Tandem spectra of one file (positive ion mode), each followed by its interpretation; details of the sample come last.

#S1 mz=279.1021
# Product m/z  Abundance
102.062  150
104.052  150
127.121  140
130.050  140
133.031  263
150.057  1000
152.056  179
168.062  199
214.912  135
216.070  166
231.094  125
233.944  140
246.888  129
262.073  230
Tentatively gamma-Glutamylmethionine, CSCCC(NC(=O)CCC(N)C(=O)O)C(=O)O or a related isomer (C10H18N2O5S, [M+H]+). Class: Carboxylic acids and derivatives. This scan alone may not settle the call. Elutes at 0.6 min.
Possible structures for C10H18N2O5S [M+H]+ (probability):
  35% gamma-Glutamylmethionine, CSCCC(NC(=O)CCC(N)C(=O)O)C(=O)O
  5% CCOC(=O)C(CS)NC(=O)CCC(N)C(=O)O
  60% other
Peaks:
  104.052 = C4H10NS+
  127.121 = C7H15N2+
  130.050 = C5H8NO3+
  133.031 = C5H9O2S+
  150.057 = C5H12NO2S+
  152.056 = C4H10NO5+
  216.070 = C9H14NO3S+ (loss of CH5NO2)
  262.073 = C10H16NO5S+ (loss of NH3)

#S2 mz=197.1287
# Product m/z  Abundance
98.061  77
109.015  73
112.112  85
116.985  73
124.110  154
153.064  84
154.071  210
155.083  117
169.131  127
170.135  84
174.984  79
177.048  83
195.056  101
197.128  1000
Best ion formula, uncertain: C10H17N2O2+. Elutes at 1.9 min.

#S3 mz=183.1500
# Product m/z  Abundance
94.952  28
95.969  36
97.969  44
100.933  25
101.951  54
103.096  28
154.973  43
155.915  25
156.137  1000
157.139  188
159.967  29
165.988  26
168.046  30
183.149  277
Ion formula C10H19N2O+; adduct and structure open. This scan alone may not settle the call. Elutes at 4.3 min.
Peaks:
  156.137 = C9H18NO+ (loss of HCN)
  183.149 = C10H19N2O+ (precursor)

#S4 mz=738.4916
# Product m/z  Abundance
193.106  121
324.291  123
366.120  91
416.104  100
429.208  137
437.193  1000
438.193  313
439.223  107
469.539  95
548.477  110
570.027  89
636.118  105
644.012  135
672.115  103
Formula candidates: C51H64NO3+ (49% of fragment height). Elutes at 8.1 min.

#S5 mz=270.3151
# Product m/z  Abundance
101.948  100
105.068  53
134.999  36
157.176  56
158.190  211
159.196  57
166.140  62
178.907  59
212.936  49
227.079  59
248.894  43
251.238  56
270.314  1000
Best ion formula, uncertain: C18H40N+. This scan alone may not settle the call. Elutes at 8.5 min.

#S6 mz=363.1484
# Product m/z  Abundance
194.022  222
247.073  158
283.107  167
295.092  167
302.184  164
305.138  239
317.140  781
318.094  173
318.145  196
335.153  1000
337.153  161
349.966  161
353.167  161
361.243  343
Neutral losses: CO to 335.153, CH2O2 to 317.140. Elutes at 8.6 min.

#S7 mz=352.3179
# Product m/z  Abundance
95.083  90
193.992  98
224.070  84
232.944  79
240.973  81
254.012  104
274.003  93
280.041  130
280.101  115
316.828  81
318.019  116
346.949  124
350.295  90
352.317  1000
Best ion formula, uncertain: C20H43NNaO2+. This ion alone may not settle the call. Elutes at 9.1 min.

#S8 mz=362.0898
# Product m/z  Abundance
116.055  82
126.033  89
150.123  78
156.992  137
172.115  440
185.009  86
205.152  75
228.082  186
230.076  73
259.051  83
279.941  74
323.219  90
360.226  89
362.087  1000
Formula candidates: C12H21NNaO8S+ (56% of fragment height). Elutes at 9.9 min.

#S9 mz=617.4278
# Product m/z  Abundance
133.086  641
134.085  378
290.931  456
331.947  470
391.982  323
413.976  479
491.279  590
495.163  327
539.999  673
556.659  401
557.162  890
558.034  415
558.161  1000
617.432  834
Best ion formula, uncertain: C33H61O10+. Some main peaks are unassigned, so the spectrum may be mixed. Elutes at 10.1 min.

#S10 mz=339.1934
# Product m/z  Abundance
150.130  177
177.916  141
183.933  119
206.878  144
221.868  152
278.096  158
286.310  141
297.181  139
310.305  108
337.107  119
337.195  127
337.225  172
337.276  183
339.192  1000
Neutral losses: C2H2O to 297.181. Elutes at 10.1 min.

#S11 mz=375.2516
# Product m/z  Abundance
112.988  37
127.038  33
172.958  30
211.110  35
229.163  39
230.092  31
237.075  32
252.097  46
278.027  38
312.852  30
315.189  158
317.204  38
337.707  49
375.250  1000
Unassigned. Elutes at 10.2 min.

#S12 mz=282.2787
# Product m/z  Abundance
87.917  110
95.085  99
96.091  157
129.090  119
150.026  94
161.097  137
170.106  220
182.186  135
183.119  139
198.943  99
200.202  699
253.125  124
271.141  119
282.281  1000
Best ion formula, uncertain: C18H36NO+. This scan alone may not settle the call. Elutes at 11.2 min.

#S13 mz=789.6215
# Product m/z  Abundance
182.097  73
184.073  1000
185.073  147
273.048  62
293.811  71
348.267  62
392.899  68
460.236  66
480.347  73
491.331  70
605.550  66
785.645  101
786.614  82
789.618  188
Tentatively the lipid PC 36:1 (C44H86NO8P, [M+H]+). The selected precursor is its M+1 isotope peak. Elutes at 11.7 min.

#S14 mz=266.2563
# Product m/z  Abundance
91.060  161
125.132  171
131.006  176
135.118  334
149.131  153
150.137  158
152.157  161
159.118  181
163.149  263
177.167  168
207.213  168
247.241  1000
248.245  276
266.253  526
Best ion formula, uncertain: C18H33O+. The selected precursor is its M+1 isotope peak. Elutes at 11.9 min.

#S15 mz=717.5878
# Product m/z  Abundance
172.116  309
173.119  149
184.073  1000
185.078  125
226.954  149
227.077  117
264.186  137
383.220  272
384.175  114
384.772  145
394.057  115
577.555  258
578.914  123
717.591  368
Tentatively the lipid SM 35:1;O2 (C40H81N2O6P, [M+H]+). Elutes at 12.1 min.

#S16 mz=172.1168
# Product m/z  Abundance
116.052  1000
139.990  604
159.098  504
Best ion formula, uncertain: C9H18NS+. Elutes at 12.9 min.

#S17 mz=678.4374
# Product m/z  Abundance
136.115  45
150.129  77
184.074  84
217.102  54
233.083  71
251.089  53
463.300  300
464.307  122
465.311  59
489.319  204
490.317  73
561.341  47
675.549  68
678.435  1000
Formula candidates: C34H65NO10P+ (87% of fragment height); C41H60NO7+ (83% of fragment height). Low-mass fragments fit 150.129 C10H16N+. Elutes at 13.4 min.

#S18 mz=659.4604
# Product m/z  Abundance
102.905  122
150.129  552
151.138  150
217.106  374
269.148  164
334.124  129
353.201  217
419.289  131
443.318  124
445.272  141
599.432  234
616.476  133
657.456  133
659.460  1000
Neutral losses: C2H4O2 to 599.432. Low-mass fragments fit 150.129 C10H16N+. Elutes at 13.4 min.

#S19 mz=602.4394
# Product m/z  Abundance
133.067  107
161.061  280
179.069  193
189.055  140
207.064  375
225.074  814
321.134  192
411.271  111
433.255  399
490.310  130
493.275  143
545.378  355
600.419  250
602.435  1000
Formula candidates: C36H60NO6+ (79% of fragment height). Elutes at 13.7 min.

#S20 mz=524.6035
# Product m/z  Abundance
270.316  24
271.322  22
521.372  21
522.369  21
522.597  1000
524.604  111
Likely inorganic or metal-containing ion. Elutes at 13.8 min.

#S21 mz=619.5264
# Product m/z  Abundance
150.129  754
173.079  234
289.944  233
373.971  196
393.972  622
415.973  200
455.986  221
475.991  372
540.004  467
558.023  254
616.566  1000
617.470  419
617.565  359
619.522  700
Low-mass fragments fit 150.129 C10H16N+. Elutes at 14.1 min.

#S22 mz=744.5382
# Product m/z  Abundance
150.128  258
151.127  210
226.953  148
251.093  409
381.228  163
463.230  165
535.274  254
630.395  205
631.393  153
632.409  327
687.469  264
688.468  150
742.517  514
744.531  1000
Neutral losses: C4H8 to 688.468. Low-mass fragments fit 150.128 C10H16N+. Elutes at 14.3 min.

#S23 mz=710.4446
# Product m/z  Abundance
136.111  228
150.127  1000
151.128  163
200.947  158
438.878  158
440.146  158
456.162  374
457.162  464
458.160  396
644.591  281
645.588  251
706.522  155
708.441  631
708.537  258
Unassigned. Elutes at 14.5 min.

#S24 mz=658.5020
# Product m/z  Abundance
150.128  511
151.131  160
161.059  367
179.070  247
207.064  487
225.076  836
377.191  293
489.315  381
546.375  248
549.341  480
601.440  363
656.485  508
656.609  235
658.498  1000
Low-mass fragments fit 150.128 C10H16N+. Elutes at 14.5 min.

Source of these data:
Source given for the study: mixed oral bacterial isolates
Acquired on: maXis
Material: biofilm extract
Dataset: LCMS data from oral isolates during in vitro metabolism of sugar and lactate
Keywords: oral bacteria
MassIVE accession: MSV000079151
